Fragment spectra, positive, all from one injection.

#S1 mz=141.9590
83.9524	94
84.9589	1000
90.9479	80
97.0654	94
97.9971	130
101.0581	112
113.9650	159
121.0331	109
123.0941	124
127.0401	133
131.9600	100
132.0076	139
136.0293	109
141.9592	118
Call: Reads as inorganic or metal-containing ion. This scan alone may not settle the call. Elutes at 112 s.

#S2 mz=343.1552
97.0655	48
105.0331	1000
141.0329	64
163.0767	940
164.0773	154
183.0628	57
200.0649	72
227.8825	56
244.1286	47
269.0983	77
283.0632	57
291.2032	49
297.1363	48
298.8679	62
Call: The ion is C20H23O5+. This scan alone may not settle the call. Elutes at 112 s.

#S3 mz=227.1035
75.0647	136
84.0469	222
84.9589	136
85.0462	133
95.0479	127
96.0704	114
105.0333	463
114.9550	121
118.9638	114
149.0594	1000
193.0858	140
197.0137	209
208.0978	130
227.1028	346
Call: Tentative composition C10H15N2O4+. Elutes at 113 s.

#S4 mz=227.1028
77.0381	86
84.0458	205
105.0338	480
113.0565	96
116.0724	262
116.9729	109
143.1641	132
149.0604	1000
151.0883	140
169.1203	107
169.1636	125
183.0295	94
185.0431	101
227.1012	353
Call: Tentative composition C10H15N2O4+. Elutes at 114 s.
Peak assignments: 77.0381 = C6H5+; 105.0338 = C7H5O+; 149.0604 = C9H9O2+; 227.1012 = precursor

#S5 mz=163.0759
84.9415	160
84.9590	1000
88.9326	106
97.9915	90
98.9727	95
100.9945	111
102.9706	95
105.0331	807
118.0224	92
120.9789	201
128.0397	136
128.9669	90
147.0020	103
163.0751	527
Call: The ion is C10H11O2+. May be an in-source fragment. Some main peaks are unassigned, so the spectrum may be mixed. Elutes at 114 s.

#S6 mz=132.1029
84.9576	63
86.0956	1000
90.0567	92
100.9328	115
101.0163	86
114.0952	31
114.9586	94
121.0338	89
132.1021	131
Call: The ion is C6H14NO2+. This scan alone may not settle the call. Elutes at 115 s.

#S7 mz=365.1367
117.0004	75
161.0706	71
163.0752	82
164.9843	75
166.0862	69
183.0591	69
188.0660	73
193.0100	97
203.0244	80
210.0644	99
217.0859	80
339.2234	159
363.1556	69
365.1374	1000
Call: Tentative composition C20H22NaO5+. This scan alone may not settle the call. Elutes at 116 s.

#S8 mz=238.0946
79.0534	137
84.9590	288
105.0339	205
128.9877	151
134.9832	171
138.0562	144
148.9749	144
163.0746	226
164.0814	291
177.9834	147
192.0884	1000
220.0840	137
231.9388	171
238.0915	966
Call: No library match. Formula candidates: C9H12N5O3+ 0.73. Top candidate: [M+H]+ of C9H11N5O3. Under C9H12N5O3+: fragment formulas: 220.0840 C9H10N5O2+, 192.0884 C8H10N5O+, 164.0814 C8H10N3O+, 138.0562 C7H8NO2+, 79.0534 C6H7+. Losses from the precursor: H2O to 220.0840, CH2O2 to 192.0884. Elutes at 118 s.

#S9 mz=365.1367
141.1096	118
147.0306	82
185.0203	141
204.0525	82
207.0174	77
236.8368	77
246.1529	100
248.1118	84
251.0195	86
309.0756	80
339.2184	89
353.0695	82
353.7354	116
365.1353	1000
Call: Tentative composition C20H22NaO5+. Elutes at 119 s.

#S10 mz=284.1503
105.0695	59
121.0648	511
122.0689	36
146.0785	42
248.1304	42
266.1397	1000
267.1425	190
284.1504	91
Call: Ion C14H22NO5+, likely [M+H]+ of C14H21NO5; structure open. Elutes at 119 s.
Peak assignments: 105.0695 = C8H9+; 121.0648 = C8H9O+; 266.1397 = C14H20NO4+; 284.1504 = precursor

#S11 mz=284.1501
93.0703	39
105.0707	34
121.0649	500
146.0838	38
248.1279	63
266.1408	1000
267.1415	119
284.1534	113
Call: The ion is C14H22NO5+. This scan alone may not settle the call. Elutes at 120 s.

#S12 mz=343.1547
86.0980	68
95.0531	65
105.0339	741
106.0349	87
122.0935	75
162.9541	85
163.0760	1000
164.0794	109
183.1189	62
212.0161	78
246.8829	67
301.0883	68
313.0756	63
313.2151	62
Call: [M+H]+ of C20H22O5; best candidate, uncertain: Di(propylene glycol) dibenzoate, CC(COCC(C)OC(=O)c1ccccc1)OC(=O)c1ccccc1. Elutes at 120 s.
Peak assignments: 105.0339 = C7H5O+; 163.0760 = C10H11O2+
Possible structures for C20H22O5 [M+H]+ (probability): Di(propylene glycol) dibenzoate, CC(COCC(C)OC(=O)c1ccccc1)OC(=O)c1ccccc1, p=52%; 3-(3-benzoyloxypropoxy)propyl benzoate, O=C(OCCCOCCCOC(=O)c1ccccc1)c1ccccc1, p=9%; 2-(2-benzoyloxypropoxy)propyl benzoate, CC(COC(=O)c1ccccc1)OCC(C)OC(=O)c1ccccc1, p=6%; none of these, p=33%

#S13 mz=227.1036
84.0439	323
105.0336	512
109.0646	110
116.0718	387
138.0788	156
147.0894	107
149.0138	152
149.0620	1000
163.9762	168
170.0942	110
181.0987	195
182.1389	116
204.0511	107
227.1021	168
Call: Tentative composition C10H15N2O4+. Elutes at 121 s.

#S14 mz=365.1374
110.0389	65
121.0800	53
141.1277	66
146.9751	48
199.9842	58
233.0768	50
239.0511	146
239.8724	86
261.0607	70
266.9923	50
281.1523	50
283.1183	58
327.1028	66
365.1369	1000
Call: The ion is C20H22NaO5+. Another ion of the same compound would help confirm this. Elutes at 122 s.

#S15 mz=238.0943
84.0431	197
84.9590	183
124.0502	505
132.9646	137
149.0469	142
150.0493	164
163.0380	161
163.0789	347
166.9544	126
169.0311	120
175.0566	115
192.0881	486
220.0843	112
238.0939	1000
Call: Tentative composition C9H12N5O3+. Elutes at 122 s.

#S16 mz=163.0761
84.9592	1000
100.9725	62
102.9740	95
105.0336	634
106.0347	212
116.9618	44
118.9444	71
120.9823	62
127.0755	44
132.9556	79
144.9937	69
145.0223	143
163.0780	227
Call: The ion is C10H11O2+. Some main peaks are unassigned, so the spectrum may be mixed. Elutes at 125 s.

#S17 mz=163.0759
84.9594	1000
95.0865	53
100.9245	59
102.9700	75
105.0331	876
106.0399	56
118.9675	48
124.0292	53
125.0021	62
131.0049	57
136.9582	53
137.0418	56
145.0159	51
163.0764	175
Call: The ion is C10H11O2+. Elutes at 126 s.

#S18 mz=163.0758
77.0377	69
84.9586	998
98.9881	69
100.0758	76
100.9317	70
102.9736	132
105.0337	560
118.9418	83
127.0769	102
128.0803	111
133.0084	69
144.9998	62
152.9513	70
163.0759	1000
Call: The ion is C10H11O2+. Elutes at 127 s.

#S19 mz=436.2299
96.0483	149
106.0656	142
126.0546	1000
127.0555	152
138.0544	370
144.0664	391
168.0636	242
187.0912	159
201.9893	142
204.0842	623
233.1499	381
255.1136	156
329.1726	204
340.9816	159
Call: Tentative composition C18H34N3O9+. Elutes at 128 s.
Peak assignments: 106.0656 = C7H8N+; 126.0546 = C6H8NO2+; 138.0544 = C7H8NO2+; 144.0664 = C6H10NO3+; 233.1499 = C10H21N2O4+; 329.1726 = C15H25N2O6+

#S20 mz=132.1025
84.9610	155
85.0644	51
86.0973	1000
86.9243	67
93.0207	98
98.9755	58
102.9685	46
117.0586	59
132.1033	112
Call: Tentatively Leucine, CC(C)CC(N)C(=O)O or a related isomer (C6H13NO2, [M+H]+). Likely class: Carboxylic acids and derivatives. Elutes at 129 s.
Peak assignments: 85.0644 = C5H9O+; 86.0973 = C5H12N+; 132.1033 = precursor
Possible structures for C6H13NO2 [M+H]+ (probability): Leucine, CC(C)CC(N)C(=O)O, p=57%; Isoleucine, CCC(C)C(N)C(=O)O, p=7%; none of these, p=36%

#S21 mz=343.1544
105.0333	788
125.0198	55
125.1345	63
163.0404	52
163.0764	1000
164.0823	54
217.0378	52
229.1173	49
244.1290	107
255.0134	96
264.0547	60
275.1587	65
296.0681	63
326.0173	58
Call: Likely Di(propylene glycol) dibenzoate, CC(COCC(C)OC(=O)c1ccccc1)OC(=O)c1ccccc1 or a close isomer (C20H22O5, [M+H]+). Elutes at 131 s.
Peak assignments: 105.0333 = C7H5O+; 163.0764 = C10H11O2+
Possible structures for C20H22O5 [M+H]+ (probability): Di(propylene glycol) dibenzoate, CC(COCC(C)OC(=O)c1ccccc1)OC(=O)c1ccccc1, p=42%; 2-(2-benzoyloxypropoxy)propyl benzoate, CC(COC(=O)c1ccccc1)OCC(C)OC(=O)c1ccccc1, p=26%; 3-(3-benzoyloxypropoxy)propyl benzoate, O=C(OCCCOCCCOC(=O)c1ccccc1)c1ccccc1, p=10%; 3-(2-benzoyloxypropoxy)propyl benzoate, CC(COCCCOC(=O)c1ccccc1)OC(=O)c1ccccc1, p=3%; none of these, p=19%

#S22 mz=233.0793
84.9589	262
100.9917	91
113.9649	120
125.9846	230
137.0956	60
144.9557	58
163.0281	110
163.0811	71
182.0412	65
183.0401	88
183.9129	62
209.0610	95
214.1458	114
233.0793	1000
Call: Tentative composition C11H14NaO4+. This scan alone may not settle the call. Elutes at 131 s.

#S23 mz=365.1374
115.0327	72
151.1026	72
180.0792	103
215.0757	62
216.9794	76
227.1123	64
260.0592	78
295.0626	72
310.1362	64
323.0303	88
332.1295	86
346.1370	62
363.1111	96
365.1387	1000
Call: Tentative composition C20H22NaO5+. This scan alone may not settle the call. Elutes at 132 s.

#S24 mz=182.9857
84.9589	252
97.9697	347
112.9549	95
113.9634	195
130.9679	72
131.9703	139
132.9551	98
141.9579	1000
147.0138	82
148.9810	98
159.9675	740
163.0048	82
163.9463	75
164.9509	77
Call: Reads as inorganic or metal-containing ion. Elutes at 132 s.

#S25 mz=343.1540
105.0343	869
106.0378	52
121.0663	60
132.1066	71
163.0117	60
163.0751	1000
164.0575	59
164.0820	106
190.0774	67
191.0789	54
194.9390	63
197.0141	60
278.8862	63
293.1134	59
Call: Tentatively Di(propylene glycol) dibenzoate, CC(COCC(C)OC(=O)c1ccccc1)OC(=O)c1ccccc1 or a related isomer (C20H22O5, [M+H]+). Elutes at 132 s.
Peak assignments: 105.0343 = C7H5O+; 163.0751 = C10H11O2+
Possible structures for C20H22O5 [M+H]+ (probability): Di(propylene glycol) dibenzoate, CC(COCC(C)OC(=O)c1ccccc1)OC(=O)c1ccccc1, p=42%; 2-(2-benzoyloxypropoxy)propyl benzoate, CC(COC(=O)c1ccccc1)OCC(C)OC(=O)c1ccccc1, p=21%; 3-(3-benzoyloxypropoxy)propyl benzoate, O=C(OCCCOCCCOC(=O)c1ccccc1)c1ccccc1, p=10%; 3-(2-benzoyloxypropoxy)propyl benzoate, CC(COCCCOC(=O)c1ccccc1)OC(=O)c1ccccc1, p=3%; none of these, p=24%

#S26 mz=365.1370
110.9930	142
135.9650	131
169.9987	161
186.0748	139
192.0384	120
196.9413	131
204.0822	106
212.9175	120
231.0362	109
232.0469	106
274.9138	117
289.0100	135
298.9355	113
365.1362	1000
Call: Tentative composition C20H22NaO5+. This scan alone may not settle the call. Some main peaks are unassigned, so the spectrum may be mixed. Elutes at 132 s.

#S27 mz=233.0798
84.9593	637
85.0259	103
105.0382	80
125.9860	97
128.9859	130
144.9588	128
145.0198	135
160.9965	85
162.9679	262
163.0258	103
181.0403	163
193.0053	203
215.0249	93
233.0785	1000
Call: Tentative composition C11H14NaO4+. Another ion of the same compound would help confirm this. Some main peaks are unassigned, so the spectrum may be mixed. Elutes at 133 s.

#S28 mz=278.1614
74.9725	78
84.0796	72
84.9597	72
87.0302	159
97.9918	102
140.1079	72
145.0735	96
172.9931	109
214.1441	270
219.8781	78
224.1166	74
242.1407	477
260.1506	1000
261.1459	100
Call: Ion C12H24NO6+, likely [M+H]+ of C12H23NO6; structure open. This scan alone may not settle the call. Elutes at 133 s.
Peak assignments: 140.1079 = C8H14NO+; 214.1441 = C11H20NO3+; 260.1506 = C12H22NO5+

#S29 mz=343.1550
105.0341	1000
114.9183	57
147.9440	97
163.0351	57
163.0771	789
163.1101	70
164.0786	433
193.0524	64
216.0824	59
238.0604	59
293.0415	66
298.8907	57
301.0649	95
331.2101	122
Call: The ion is C20H23O5+. This scan alone may not settle the call. Some main peaks are unassigned, so the spectrum may be mixed. Elutes at 133 s.

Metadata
Organism or sample type: Homo sapiens
Instrument: maXis
Preparation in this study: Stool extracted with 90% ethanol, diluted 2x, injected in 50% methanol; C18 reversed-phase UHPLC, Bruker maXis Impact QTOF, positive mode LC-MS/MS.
Sample metadata: clinical group: rotavirus vaccine non-responder; extract: 90% ethanol; treatment: antibiotic use: <1 week; cesarean delivery: No; material: stool
Title: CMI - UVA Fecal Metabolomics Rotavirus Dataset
